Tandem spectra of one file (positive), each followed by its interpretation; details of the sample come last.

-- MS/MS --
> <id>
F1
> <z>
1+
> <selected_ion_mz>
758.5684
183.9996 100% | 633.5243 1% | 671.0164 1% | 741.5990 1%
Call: The ion is C42H81NO8P+. tR 19.5 min.

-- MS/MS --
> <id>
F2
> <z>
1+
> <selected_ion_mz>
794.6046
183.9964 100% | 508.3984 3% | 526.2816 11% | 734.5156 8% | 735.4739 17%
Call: Best ion formula, uncertain: C46H85NO7P+. tR 21.4 min.

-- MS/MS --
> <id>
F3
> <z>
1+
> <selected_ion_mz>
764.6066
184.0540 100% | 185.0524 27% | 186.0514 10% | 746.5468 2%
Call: Best ion formula, uncertain: C42H85NO8P+. The selected precursor is its M+2 isotope peak. tR 21.9 min.

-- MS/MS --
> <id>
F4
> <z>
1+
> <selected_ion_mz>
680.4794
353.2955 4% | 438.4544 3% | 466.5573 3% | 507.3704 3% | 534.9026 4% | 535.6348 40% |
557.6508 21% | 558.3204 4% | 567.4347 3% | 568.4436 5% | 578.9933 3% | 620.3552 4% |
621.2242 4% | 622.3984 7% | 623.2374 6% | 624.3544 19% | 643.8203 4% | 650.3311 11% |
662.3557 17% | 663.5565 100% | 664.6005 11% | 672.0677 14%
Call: Best ion formula, uncertain: C42H67NO4P+. Another ion of the same compound would help confirm this. Much of the strong signal is not assigned to this ion. tR 21.1 min.

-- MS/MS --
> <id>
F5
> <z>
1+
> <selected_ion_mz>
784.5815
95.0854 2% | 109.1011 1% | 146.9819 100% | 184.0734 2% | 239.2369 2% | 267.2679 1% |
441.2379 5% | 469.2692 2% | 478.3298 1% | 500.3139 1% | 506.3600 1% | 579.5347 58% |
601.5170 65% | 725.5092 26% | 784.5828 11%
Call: Best ion formula, uncertain: C42H84NNaO8P+. tR 21.9 min.
Peaks:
- 146.9819 = C2H5NaO4P+
- 441.2379 = C21H39NaO6P+
- 601.5170 = C37H70NaO4+
- 725.5092 = C39H75NaO8P+ (loss of C3H9N)
- 784.5828 = precursor

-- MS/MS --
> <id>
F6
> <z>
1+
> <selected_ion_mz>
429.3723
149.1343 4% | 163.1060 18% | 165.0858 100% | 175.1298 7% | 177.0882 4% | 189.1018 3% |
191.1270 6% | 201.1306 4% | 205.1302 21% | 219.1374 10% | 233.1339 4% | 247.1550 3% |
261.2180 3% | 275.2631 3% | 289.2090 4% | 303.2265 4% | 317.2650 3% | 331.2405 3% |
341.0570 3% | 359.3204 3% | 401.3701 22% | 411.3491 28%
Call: The ion is C29H49O2+. A better scan would help confirm this. Much of the strong signal is not assigned to this ion. tR 19.0 min.

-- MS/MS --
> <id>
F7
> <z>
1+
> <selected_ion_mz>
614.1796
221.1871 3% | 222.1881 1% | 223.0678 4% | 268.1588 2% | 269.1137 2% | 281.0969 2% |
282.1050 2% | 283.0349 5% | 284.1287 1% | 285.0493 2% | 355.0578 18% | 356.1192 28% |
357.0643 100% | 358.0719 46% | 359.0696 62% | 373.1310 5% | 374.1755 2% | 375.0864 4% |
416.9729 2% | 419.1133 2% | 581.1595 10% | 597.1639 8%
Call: Tentative formulas, best first: C29H32N3O10S+ 0.11. tR 20.5 min.

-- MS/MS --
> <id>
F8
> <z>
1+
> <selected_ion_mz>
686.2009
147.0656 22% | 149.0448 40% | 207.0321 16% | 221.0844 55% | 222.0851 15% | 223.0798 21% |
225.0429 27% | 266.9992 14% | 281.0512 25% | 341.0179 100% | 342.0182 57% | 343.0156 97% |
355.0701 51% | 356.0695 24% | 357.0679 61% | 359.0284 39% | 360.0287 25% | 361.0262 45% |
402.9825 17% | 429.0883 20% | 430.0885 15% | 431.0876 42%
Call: Low-mass fragments fit 149.0448 C5H9O5+, 147.0656 C6H11O4+. tR 21.8 min.

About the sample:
Species: Homo sapiens
Mass spectrometer: LTQ Velos ETD
Preparation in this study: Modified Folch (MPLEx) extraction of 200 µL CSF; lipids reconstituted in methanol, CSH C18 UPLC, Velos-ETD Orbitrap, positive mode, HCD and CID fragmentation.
Method: lipidomics LC-MS/MS positive mode
Material: cerebrospinal fluid
Clinical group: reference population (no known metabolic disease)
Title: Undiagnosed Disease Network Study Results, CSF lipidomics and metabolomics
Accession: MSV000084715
